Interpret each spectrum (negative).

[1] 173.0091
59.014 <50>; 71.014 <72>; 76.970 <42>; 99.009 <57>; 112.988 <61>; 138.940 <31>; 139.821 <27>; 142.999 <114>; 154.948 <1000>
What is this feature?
Composition C6H5O6-; not identified further. A better scan would help confirm this. Some main peaks are unassigned, so the spectrum may be mixed. The spectrum may be mixed. It comes off at 2.4 min. CE 40.

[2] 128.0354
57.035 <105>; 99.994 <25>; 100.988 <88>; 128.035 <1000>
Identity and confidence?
Composition C5H6NO3-; not identified further. It comes off at 2.4 min. CE 20.

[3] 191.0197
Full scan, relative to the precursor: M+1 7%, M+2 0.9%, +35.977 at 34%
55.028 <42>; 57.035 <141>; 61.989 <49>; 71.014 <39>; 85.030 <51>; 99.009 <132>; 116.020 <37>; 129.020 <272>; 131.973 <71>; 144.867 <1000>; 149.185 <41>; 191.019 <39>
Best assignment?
Ion C6H7O7-, likely [M-H]- of C6H8O7; structure open. Some main peaks are unassigned, so the spectrum may be mixed. It comes off at 2.4 min. CE 30.

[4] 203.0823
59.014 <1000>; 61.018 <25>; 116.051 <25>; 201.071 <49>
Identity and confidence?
[M-H]- of C11H12N2O2, probably Tryptophan, NC(Cc1c[nH]c2ccccc12)C(=O)O. A better scan would help confirm this. The spectrum may be mixed. It comes off at 2.4 min. CE 60.
Chance of each structure for C11H12N2O2 [M-H]-: 0.78 Tryptophan, NC(Cc1c[nH]c2ccccc12)C(=O)O; 0.22 something else
Annotated peaks: 59.014: C2H3O2- acetate or sugar cross-ring ion

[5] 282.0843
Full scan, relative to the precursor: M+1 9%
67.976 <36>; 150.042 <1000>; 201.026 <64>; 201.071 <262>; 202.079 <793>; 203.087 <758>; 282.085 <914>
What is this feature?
[M-H]- of C10H13N5O5; probably Guanosine, Nc1nc2c(ncn2C2OC(CO)C(O)C2O)c(=O)[nH]1 or a near isomer. It comes off at 2.4 min. CE 20.

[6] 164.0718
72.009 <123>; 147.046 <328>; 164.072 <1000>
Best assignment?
[M-H]- of C9H11NO2, probably Phenylalanine, NC(Cc1ccccc1)C(=O)O. The spectrum may be mixed. It comes off at 2.4 min. CE 10.
Chance of each structure for C9H11NO2 [M-H]-: 0.87 Phenylalanine, NC(Cc1ccccc1)C(=O)O; 0.13 something else
Annotated peaks: 72.009: C2H2NO2- (loss of C7H8); 147.046: C9H7O2- (loss of NH3); 164.072: C9H10NO2- precursor

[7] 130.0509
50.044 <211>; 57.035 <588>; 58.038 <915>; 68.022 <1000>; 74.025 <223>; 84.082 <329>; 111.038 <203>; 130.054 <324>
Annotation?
Composition C5H8NO3-; not identified further. The spectrum may be mixed. It comes off at 2.4 min. CE 40.

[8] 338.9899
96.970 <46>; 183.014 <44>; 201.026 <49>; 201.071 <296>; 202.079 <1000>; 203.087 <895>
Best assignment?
Best ion formula, uncertain: C6H13O12P2-. Some main peaks are unassigned, so the spectrum may be mixed. It comes off at 2.4 min. CE 50.

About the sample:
Acquired on: Thermo Orbitrap Exploris 120
Run type: pooled QC
Run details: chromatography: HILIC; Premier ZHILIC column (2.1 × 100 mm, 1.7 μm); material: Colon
Dataset: In Vivo Metabolic Flux Analysis of Glycolysis and the Pentose Phosphate Pathway Using U-¹³C-Glucose Stable Isotope Tracing
